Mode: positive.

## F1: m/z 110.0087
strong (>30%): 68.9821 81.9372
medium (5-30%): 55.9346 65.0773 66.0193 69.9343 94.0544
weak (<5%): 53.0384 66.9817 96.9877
Reads as inorganic or metal-containing ion.

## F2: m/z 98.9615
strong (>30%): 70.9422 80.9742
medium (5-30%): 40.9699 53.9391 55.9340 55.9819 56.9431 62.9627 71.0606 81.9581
Reads as inorganic or metal-containing ion.

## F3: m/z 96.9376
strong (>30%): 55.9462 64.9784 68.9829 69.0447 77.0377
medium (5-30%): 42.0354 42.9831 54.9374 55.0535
Formula: undetermined. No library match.

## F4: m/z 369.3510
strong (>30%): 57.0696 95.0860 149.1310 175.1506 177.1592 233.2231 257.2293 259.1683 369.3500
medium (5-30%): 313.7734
Best ion formula, uncertain: C27H45+.

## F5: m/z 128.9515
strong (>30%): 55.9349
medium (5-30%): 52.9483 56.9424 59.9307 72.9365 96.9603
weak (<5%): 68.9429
Reads as inorganic or metal-containing ion.

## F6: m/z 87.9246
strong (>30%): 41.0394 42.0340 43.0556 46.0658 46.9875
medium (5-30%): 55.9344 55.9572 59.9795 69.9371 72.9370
Formula: undetermined. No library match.

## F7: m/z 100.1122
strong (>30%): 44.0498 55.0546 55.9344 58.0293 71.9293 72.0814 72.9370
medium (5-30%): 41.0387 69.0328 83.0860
Ion C6H14N+, likely [M+H]+ of C6H13N; structure open.

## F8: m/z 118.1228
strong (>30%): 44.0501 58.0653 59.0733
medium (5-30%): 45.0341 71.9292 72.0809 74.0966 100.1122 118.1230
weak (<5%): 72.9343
[M+H]+ of C6H15NO, probably N,N-Diethylethanolamine, CCN(CC)CCO. Likely class: Organonitrogen compounds.
Possible structures for C6H15NO [M+H]+ (probability): 80% N,N-Diethylethanolamine, CCN(CC)CCO; 20% other
Peaks: 44.0501 = C2H6N+ (C4H10O lost); 45.0341 = C2H5O+ (C4H11N lost); 58.0653 = C3H8N+ (C3H8O lost); 72.0809 = C4H10N+ (C2H6O lost); 74.0966 = C4H12N+ (C2H4O lost); 100.1122 = C6H14N+ (H2O lost); 118.1230 = C6H16NO+ precursor

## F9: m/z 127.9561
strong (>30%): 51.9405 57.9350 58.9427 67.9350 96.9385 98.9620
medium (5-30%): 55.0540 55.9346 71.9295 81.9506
Reads as inorganic or metal-containing ion.

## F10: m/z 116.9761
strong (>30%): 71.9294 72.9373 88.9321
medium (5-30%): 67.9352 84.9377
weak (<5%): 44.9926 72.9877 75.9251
Reads as inorganic or metal-containing ion.

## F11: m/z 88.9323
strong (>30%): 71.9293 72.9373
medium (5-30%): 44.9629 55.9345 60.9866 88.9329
Reads as inorganic or metal-containing ion.

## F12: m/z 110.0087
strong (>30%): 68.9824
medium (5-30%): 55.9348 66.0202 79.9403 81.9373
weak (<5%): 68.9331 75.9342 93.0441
Reads as inorganic or metal-containing ion.

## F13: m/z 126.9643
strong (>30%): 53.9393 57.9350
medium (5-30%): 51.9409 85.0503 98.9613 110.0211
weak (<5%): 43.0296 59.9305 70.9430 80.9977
Reads as inorganic or metal-containing ion.

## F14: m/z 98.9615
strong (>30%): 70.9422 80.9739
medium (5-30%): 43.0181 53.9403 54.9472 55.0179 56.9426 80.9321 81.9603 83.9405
Reads as inorganic or metal-containing ion.

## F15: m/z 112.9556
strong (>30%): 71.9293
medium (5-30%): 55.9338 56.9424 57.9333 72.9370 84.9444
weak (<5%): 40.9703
Reads as inorganic or metal-containing ion.

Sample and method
Source: Homo sapiens
Acquired on: 6545 Q-TOF LC/MS
Study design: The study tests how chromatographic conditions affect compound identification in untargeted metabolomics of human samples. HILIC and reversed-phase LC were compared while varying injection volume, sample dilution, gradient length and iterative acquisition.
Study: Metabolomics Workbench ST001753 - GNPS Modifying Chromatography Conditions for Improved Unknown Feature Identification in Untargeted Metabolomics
